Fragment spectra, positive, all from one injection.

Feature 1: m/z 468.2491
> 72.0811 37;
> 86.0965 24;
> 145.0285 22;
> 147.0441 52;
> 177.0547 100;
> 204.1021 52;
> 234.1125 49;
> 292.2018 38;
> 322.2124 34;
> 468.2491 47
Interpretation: Tentatively COc1cc(C=CC(=O)NCCCCN(CCCN)C(=O)C=Cc2ccc(O)cc2)ccc1O or a related isomer (C26H33N3O5, [M+H]+). Estimated probability 0.52. Eluted at 3.0 min.
Candidates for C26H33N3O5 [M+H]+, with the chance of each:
  COc1cc(C=CC(=O)NCCCCN(CCCN)C(=O)C=Cc2ccc(O)cc2)ccc1O, p=0.12
  COc1cc(C=CC(=O)NCCCCNCCCNC(=O)C=Cc2ccc(O)cc2)ccc1O, p=0.11
  COc1cc(C=CC(=O)N(CCCCN)CCCNC(=O)C=Cc2ccc(O)cc2)ccc1O, p=0.10
  COc1cc(C=CC(=O)NCCCNCCCCNC(=O)C=Cc2ccc(O)cc2)ccc1O, p=0.05
  not listed, p=0.62
Annotated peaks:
  72.0811: C4H10N+
  86.0965: C5H12N+
  145.0285: C9H5O2+
  147.0441: C9H7O2+
  177.0547: C10H9O3+
  204.1021: C12H14NO2+
  234.1125: C13H16NO3+
  292.2018: C16H26N3O2+
  322.2124: C17H28N3O3+
  468.2491: precursor

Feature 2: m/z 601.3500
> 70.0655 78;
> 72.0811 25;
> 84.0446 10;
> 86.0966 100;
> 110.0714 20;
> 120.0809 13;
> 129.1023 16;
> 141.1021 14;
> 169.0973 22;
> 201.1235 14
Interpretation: Ion formula probably C27H47N6O9+. What was isolated is the M+2 isotope of that ion. Estimated probability 0.57. Eluted at 2.9 min.

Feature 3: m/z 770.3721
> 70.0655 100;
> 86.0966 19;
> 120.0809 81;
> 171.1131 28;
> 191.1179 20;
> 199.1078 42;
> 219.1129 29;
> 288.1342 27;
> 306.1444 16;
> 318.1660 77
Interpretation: C37H52N7O11+; most likely C37H51N7O11 as [M+H]+. No structure assigned. Estimated probability 0.89. Eluted at 2.9 min.
Candidates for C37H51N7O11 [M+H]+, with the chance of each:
  CC(NC(=O)C(N)Cc1ccccc1)C(=O)NC(CO)C(=O)NC(Cc1ccccc1)C(=O)N1CCCC1C(=O)NC(C(=O)NC(C(=O)O)C(C)O)C(C)O (in silico), p=0.19
  not listed, p=0.81
Annotated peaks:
  70.0655: C4H8N+
  86.0966: C5H12N+
  120.0809: C8H10N+
  171.1131: C8H15N2O2+
  191.1179: C11H15N2O+
  199.1078: C9H15N2O3+
  219.1129: C12H15N2O2+
  288.1342: C15H18N3O3+
  306.1444: C15H20N3O4+
  318.1660: C13H24N3O6+

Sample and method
Organism: Mus musculus
Mass spectrometer: Q Exactive
Study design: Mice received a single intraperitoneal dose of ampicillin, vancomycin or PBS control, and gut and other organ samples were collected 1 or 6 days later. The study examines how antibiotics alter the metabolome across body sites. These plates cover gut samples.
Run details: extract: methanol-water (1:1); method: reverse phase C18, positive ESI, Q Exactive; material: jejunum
Project: ABX 3D Mouse Plates 1-16
